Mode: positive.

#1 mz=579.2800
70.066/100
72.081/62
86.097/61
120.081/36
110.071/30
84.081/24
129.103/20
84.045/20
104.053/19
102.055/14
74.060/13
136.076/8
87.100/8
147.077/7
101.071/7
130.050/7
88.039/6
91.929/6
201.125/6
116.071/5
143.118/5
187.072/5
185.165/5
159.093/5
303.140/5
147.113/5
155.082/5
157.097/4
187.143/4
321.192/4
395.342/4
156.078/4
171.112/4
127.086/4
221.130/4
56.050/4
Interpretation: Best ion formula, uncertain: C26H39N6O9+. Another ion of the same compound would help confirm this. Confidence 0.54. Elutes at 2.3 min.
Peak assignments: m/z 185.165 C10H21N2O+; m/z 171.112 C8H15N2O2+; m/z 159.093 C10H11N2+; m/z 157.097 C7H13N2O2+; m/z 156.078 C6H10N3O2+; m/z 155.082 C7H11N2O2+; m/z 147.113 C6H15N2O2+; m/z 147.077 C5H11N2O3+; m/z 143.118 C7H15N2O+; m/z 136.076 C8H10NO+; m/z 130.050 C5H8NO3+; m/z 120.081 C8H10N+; m/z 116.071 C5H10NO2+; m/z 110.071 C5H8N3+; m/z 102.055 C4H8NO2+; m/z 101.071 C4H9N2O+; m/z 88.039 C3H6NO2+; m/z 86.097 C5H12N+; m/z 84.081 C5H10N+; m/z 84.045 C4H6NO+; m/z 74.060 C3H8NO+; m/z 72.081 C4H10N+; m/z 70.066 C4H8N+

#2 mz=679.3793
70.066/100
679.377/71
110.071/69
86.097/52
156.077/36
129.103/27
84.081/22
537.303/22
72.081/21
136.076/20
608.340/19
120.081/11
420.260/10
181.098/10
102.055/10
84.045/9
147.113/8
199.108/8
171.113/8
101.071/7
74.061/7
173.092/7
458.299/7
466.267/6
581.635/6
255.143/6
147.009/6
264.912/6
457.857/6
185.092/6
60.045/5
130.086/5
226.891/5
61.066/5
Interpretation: Fragments with one fitting formula: 173.092 C7H13N2O3+, 147.113 C6H15N2O2+, 136.076 C8H10NO+, 120.081 C8H10N+, 110.071 C5H8N3+, 102.055 C4H8NO2+, 101.071 C4H9N2O+, 86.097 C5H12N+, 84.081 C5H10N+, 84.045 C4H6NO+, 74.061 C3H8NO+, 72.081 C4H10N+, 70.066 C4H8N+, 60.045 C2H6NO+. Possible markers: 136.076 (tyrosine immonium), 110.071 (histidine immonium), 86.097 (leucine or isoleucine immonium). No formula scored well. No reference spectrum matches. Elutes at 2.3 min.

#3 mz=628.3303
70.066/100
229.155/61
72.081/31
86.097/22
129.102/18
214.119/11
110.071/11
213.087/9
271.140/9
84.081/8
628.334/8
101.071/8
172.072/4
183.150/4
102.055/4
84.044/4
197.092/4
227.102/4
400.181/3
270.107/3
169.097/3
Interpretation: Likely formula C27H45N7O10 ([M+H]+, ion C27H46N7O10+). Likely class: Polypeptides. Confidence 0.84. Elutes at 2.3 min.
Peak assignments: m/z 628.334 C27H46N7O10+ (precursor); m/z 229.155 C11H21N2O3+; m/z 214.119 C9H16N3O3+; m/z 213.087 C9H13N2O4+; m/z 183.150 C10H19N2O+; m/z 172.072 C6H10N3O3+; m/z 110.071 C5H8N3+; m/z 102.055 C4H8NO2+; m/z 101.071 C4H9N2O+; m/z 86.097 C5H12N+; m/z 84.081 C5H10N+; m/z 72.081 C4H10N+; m/z 70.066 C4H8N+

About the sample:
Species: Mus musculus
MS platform: Q Exactive
Material: jejunum
Method: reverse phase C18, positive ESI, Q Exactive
Extract: methanol-water (1:1)
Study: ABX 3D Mouse Plates 1-16
Repository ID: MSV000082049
